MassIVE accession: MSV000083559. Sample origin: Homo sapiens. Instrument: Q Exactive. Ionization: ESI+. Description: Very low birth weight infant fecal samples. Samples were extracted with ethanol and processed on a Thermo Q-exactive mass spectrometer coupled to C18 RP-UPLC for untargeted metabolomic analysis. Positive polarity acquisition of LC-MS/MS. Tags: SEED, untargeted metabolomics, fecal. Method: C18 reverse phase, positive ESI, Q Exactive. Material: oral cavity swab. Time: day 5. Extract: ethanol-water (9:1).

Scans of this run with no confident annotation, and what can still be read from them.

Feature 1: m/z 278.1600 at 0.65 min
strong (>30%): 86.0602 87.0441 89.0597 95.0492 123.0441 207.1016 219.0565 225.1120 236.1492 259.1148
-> Ion formula C12H24NO6+; adduct and structure open. A better scan would help confirm this. Estimated probability 0.91.
Assigned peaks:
236.1492 C10H22NO5+ (C2H2O lost)
225.1120 C12H17O4+ (2 H2O + NH3 lost)
207.1016 C12H15O3+ (H9NO3 lost)
123.0441 C7H7O2+
95.0492 C6H7O+
89.0597 C4H9O2+
87.0441 C4H7O2+

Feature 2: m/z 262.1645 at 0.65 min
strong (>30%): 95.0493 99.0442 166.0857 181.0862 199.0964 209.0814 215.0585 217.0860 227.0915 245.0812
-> Ion formula probably C12H24NO5+. Estimated probability 0.79.
Assigned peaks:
199.0964 C10H15O4+ (C2H9NO lost)
181.0862 C10H13O3+ (C2H11NO2 lost)
166.0857 C9H12NO2+ (C3H12O3 lost)
99.0442 C5H7O2+
95.0493 C6H7O+

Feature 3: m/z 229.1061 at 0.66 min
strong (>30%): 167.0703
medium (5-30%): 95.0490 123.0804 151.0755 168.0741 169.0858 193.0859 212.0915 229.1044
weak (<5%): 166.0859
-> Likely formula C11H16O5 ([M+H]+, ion C11H17O5+). A better scan would help confirm this. Estimated probability 0.79.
Assigned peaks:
229.1044 C11H17O5+ precursor
193.0859 C11H13O3+ (2 H2O lost)
169.0858 C9H13O3+ (C2H4O2 lost)
167.0703 C9H11O3+ (C2H6O2 lost)
151.0755 C9H11O2+ (C2H6O3 lost)
95.0490 C6H7O+

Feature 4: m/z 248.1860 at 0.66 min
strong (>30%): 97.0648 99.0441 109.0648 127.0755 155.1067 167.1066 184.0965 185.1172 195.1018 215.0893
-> Ion formula probably C12H26NO4+. Estimated probability 0.62.
Assigned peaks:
185.1172 C10H17O3+ (C2H9NO lost)
167.1066 C10H15O2+ (C2H11NO2 lost)
155.1067 C9H15O2+ (C3H11NO2 lost)
127.0755 C7H11O2+
109.0648 C7H9O+
99.0441 C5H7O2+
97.0648 C6H9O+

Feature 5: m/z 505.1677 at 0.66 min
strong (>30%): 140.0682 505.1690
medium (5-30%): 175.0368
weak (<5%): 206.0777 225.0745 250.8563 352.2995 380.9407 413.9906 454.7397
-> Ion formula C23H30NaO11+; adduct and structure open. A better scan would help confirm this.

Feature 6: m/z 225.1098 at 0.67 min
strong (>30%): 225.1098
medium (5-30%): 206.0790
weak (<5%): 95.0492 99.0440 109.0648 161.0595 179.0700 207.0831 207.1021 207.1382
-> Likely formula C10H18O4 ([M+Na]+, ion C10H18NaO4+).

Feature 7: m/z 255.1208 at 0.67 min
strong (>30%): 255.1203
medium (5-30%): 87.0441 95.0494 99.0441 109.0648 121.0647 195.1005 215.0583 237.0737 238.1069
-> Precursor loses C2H4O2 to 195.1005. By mass alone: 87.0441 C4H7O2+.

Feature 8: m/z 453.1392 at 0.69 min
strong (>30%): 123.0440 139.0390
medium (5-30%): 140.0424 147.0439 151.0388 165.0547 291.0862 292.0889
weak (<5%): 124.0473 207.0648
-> [M+H]+ of C21H24O11; a weak lead is Catechin 7-O-glucopyranoside, OCC1OC(Oc2cc(O)c3c(c2)OC(c2ccc(O)c(O)c2)C(O)C3)C(O)C(O)C1O or something close to it. Class: Flavonoids. Estimated probability 0.50.
Possible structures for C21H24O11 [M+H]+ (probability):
50% Catechin 7-O-glucopyranoside, OCC1OC(Oc2cc(O)c3c(c2)OC(c2ccc(O)c(O)c2)C(O)C3)C(O)C(O)C1O
17% Catechin-5-O-glucoside, OCC1OC(Oc2cc(O)cc3c2CC(O)C(c2ccc(O)c(O)c2)O3)C(O)C(O)C1O
7% Catechin 4'-O-glucopyranoside, OCC1OC(Oc2ccc(C3Oc4cc(O)cc(O)c4CC3O)cc2O)C(O)C(O)C1O
5% Catechin 3'-glucoside, OCC1OC(Oc2cc(C3Oc4cc(O)cc(O)c4CC3O)ccc2O)C(O)C(O)C1O
21% none of these
Assigned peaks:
291.0862 C15H15O6+
207.0648 C11H11O4+
165.0547 C9H9O3+
151.0388 C8H7O3+
147.0439 C9H7O2+
139.0390 C7H7O3+
123.0440 C7H7O2+

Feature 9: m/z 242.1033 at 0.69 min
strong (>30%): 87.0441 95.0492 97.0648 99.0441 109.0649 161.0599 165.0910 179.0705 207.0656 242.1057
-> Ion formula probably C11H16NO5+. A better scan would help confirm this. Estimated probability 0.57.
Assigned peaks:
207.0656 C11H11O4+ (H2O + NH3 lost)
179.0705 C10H11O3+ (CH5NO2 lost)
165.0910 C10H13O2+ (CH3NO3 lost)
161.0599 C10H9O2+ (CH7NO3 lost)
109.0649 C7H9O+
99.0441 C5H7O2+
97.0648 C6H9O+
95.0492 C6H7O+
87.0441 C4H7O2+

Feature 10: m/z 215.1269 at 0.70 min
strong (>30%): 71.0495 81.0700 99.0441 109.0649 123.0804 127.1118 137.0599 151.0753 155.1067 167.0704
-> Likely formula C11H18O4 ([M+H]+, ion C11H19O4+). Estimated probability 0.80.
Assigned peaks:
167.0704 C9H11O3+ (C2H8O lost)
155.1067 C9H15O2+ (C2H4O2 lost)
151.0753 C9H11O2+ (C2H8O2 lost)
137.0599 C8H9O2+ (C3H10O2 lost)
127.1118 C8H15O+ (C3H4O3 lost)
109.0649 C7H9O+
99.0441 C5H7O2+
81.0700 C6H9+
71.0495 C4H7O+

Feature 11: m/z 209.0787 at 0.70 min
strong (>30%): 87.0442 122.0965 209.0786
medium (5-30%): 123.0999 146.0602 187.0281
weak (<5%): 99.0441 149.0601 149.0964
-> Ion formula C9H14NaO4+; adduct and structure open. Another ion of the same compound would help confirm this.

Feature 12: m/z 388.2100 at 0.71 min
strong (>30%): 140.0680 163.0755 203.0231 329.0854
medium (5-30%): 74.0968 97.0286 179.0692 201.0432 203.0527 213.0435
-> Ion formula probably C22H30NO5+. A better scan would help confirm this.

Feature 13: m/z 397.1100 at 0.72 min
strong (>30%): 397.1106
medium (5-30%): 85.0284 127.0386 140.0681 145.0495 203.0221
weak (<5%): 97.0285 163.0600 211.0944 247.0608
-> Ion formula probably C16H22NaO10+. A better scan would help confirm this. Estimated probability 0.88.
Assigned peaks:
397.1106 C16H22NaO10+ precursor
247.0608 C13H11O5+
211.0944 C9H16NaO4+
163.0600 C6H11O5+
145.0495 C6H9O4+
127.0386 C6H7O3+
97.0285 C5H5O2+
85.0284 C4H5O2+

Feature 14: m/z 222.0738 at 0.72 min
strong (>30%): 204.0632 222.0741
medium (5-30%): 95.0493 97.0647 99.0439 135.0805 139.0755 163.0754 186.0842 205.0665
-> Likely formula C9H13NO4 ([M+Na]+, ion C9H13NNaO4+). A better scan would help confirm this. Estimated probability 0.73.
Assigned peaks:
222.0741 C9H13NNaO4+ precursor
204.0632 C9H11NNaO3+ (H2O lost)
139.0755 C8H11O2+ (CH2NNaO2 lost)
99.0439 C5H7O2+
97.0647 C6H9O+
95.0493 C6H7O+

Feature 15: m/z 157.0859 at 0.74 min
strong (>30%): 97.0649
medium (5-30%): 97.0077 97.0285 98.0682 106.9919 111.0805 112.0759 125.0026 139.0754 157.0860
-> Likely formula C8H12O3 ([M+H]+, ion C8H13O3+). Estimated probability 0.88.
Possible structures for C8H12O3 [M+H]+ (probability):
14% 6-(2-oxopropyl)oxan-2-one, CC(=O)CC1CCCC(=O)O1
8% 5-butanoyloxolan-2-one, CCCC(=O)C1CCC(=O)O1
4% 3-(3-oxobutyl)oxolan-2-one, CC(=O)CCC1CCOC1=O
74% none of these
Assigned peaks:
157.0860 C8H13O3+ precursor
139.0754 C8H11O2+ (H2O lost)
111.0805 C7H11O+ (CH2O2 lost)
97.0649 C6H9O+ (C2H4O2 lost)
97.0285 C5H5O2+ (C3H8O lost)

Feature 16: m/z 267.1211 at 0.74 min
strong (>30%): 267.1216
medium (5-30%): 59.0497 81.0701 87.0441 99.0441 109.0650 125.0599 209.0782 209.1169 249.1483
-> By mass alone: 109.0650 C7H9O+, 87.0441 C4H7O2+, 81.0701 C6H9+, 59.0497 C3H7O+.

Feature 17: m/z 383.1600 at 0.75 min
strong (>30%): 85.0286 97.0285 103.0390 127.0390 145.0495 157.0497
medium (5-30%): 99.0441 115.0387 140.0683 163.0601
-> Tentative formulas, best first: C21H23N2O5+ (score 0.48, explains 87%). By mass alone: 115.0387 C5H7O3+, 103.0390 C4H7O3+, 85.0286 C4H5O2+.

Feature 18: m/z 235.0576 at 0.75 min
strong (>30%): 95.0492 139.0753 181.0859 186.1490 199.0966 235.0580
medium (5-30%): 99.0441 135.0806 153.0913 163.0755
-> Unassigned.

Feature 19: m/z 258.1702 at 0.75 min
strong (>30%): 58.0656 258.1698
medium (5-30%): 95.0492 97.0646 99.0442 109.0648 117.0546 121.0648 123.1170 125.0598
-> Ion formula probably C13H24NO4+. Estimated probability 0.72.
Assigned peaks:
258.1698 C13H24NO4+ precursor
125.0598 C7H9O2+
123.1170 C9H15+
121.0648 C8H9O+
117.0546 C5H9O3+
109.0648 C7H9O+
99.0442 C5H7O2+
97.0646 C6H9O+
95.0492 C6H7O+
58.0656 C3H8N+

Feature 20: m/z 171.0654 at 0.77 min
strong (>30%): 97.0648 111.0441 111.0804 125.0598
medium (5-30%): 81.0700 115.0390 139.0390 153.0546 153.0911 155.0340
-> Likely formula C8H10O4 ([M+H]+, ion C8H11O4+). Estimated probability 0.84.
Assigned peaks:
155.0340 C7H7O4+ (CH4 lost)
153.0546 C8H9O3+ (H2O lost)
139.0390 C7H7O3+ (CH4O lost)
125.0598 C7H9O2+ (CH2O2 lost)
115.0390 C5H7O3+ (C3H4O lost)
111.0441 C6H7O2+ (C2H4O2 lost)
97.0648 C6H9O+ (C2H2O3 lost)
81.0700 C6H9+ (C2H2O4 lost)

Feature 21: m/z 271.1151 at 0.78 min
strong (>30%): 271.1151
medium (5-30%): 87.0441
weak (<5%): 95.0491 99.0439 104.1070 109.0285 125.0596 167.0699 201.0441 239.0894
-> Precursor loses CH4O to 239.0894. By mass alone: 104.1070 C5H14NO+, 87.0441 C4H7O2+.

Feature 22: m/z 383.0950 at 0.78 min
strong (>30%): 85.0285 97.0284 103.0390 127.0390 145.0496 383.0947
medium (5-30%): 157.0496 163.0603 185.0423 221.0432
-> Likely formula C15H20O10 ([M+Na]+, ion C15H20NaO10+). Estimated probability 0.72.
Assigned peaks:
383.0947 C15H20NaO10+ precursor
221.0432 C9H10NaO5+
185.0423 C6H10NaO5+
163.0603 C6H11O5+
157.0496 C7H9O4+
145.0496 C6H9O4+
127.0390 C6H7O3+
103.0390 C4H7O3+
97.0284 C5H5O2+
85.0285 C4H5O2+

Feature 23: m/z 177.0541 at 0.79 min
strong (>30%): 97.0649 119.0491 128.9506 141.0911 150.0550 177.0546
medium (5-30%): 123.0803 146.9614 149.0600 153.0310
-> Likely calcium adduct ion: CaC4H13N2O3+. Estimated probability 0.71.

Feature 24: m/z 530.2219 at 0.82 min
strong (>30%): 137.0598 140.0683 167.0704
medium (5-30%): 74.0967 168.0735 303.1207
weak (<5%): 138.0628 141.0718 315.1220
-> Likely formula C24H32O12 ([M+NH4]+, ion C24H36NO12+). Estimated probability 0.95.
Assigned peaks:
167.0704 C9H11O3+
137.0598 C8H9O2+

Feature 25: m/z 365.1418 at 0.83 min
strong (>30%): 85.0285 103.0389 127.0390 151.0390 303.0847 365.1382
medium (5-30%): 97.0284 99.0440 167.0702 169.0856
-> By mass alone: 103.0389 C4H7O3+, 85.0285 C4H5O2+.

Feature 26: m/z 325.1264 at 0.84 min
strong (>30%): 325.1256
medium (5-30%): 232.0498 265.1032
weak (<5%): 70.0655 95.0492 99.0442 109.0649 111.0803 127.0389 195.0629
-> By mass alone: 70.0655 C4H8N+.

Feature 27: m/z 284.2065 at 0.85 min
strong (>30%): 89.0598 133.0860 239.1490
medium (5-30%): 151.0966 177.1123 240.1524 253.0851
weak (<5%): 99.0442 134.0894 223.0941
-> Tentatively 3,6,9,12,15-Pentaoxaheptadecan-1-ol, CCOCCOCCOCCOCCOCCO (C12H26O6, [M+NH4]+). Class: Organooxygen compounds. Estimated probability 0.53.
Possible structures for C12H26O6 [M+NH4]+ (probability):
53% 3,6,9,12,15-Pentaoxaheptadecan-1-ol, CCOCCOCCOCCOCCOCCO
47% none of these
Assigned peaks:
239.1490 C10H23O6+ (C2H7N lost)
151.0966 C6H15O4+
133.0860 C6H13O3+
99.0442 C5H7O2+
89.0598 C4H9O2+

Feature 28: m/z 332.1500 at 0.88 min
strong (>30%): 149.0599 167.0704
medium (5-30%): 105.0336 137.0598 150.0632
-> Tentatively Diethylene glycol dibenzoate, O=C(OCCOCCOC(=O)c1ccccc1)c1ccccc1 (C18H18O5, [M+NH4]+). Class: Benzene and substituted derivatives. Estimated probability 0.66.
Possible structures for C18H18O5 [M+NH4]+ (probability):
66% Diethylene glycol dibenzoate, O=C(OCCOCCOC(=O)c1ccccc1)c1ccccc1
34% none of these
Assigned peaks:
167.0704 C9H11O3+
149.0599 C9H9O2+
137.0598 C8H9O2+
105.0336 C7H5O+

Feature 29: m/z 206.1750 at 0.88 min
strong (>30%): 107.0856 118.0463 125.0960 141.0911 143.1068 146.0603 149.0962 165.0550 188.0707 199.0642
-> Likely formula C10H20O3 ([M+NH4]+, ion C10H24NO3+). Much of the strong signal is not assigned to this ion.

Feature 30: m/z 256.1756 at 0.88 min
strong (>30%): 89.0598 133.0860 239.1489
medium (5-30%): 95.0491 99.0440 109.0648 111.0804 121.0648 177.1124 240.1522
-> Likely pentaethylene glycol, OCCOCCOCCOCCOCCO (C10H22O6, [M+NH4]+). Class: Organooxygen compounds. Estimated probability 0.87.
Possible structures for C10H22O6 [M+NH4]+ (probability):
87% pentaethylene glycol, OCCOCCOCCOCCOCCO
13% none of these
Assigned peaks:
239.1489 C10H23O6+ (NH3 lost)
177.1124 C8H17O4+ from *CCOCCOCCOCCO
133.0860 C6H13O3+ from *CCOCCOCCO
121.0648 C8H9O+
111.0804 C7H11O+
109.0648 C7H9O+
99.0440 C5H7O2+
95.0491 C6H7O+
89.0598 C4H9O2+ from *CCOCCO
